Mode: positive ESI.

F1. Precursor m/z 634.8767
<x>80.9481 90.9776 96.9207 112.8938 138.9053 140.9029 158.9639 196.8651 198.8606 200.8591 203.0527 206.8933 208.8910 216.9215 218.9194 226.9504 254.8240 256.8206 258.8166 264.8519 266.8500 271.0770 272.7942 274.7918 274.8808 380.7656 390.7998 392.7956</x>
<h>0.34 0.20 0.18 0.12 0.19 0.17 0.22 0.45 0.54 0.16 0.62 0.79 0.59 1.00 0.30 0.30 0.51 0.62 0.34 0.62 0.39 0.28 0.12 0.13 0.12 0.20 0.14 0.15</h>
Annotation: Reads as inorganic or metal-containing ion. RT 0.2 min.

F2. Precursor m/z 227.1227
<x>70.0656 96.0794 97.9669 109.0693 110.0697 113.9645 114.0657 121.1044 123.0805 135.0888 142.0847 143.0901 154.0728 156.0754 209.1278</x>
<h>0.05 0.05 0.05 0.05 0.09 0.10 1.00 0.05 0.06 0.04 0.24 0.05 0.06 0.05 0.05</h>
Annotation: The ion at 114.0657 would be the monomer if this is a proton-bound dimer. By mass alone: 123.0805 C8H11O+, 114.0657 C4H8N3O+, 70.0656 C4H8N+. RT 0.3 min.

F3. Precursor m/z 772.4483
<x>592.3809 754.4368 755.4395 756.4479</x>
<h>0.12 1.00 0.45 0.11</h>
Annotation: Likely formula C39H65NO14 ([M+H]+, ion C39H66NO14+). RT 3.8 min.
Assigned peaks: m/z 754.4368 C39H64NO13+ (loss of H2O)

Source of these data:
Source given for the study: food metagenome
MS platform: maXis
Preparation in this study: Ethanol extraction; C18 reversed-phase UHPLC; Bruker maXis Impact QTOF, positive polarity, LC-MS and LC-MS/MS.
Sample: setting: Amazon food; material: food; method: C18 RP-UHPLC, maXis Impact, positive mode; food: Red meat; extract: ethanol
Title: UrbanizationGradient Foods
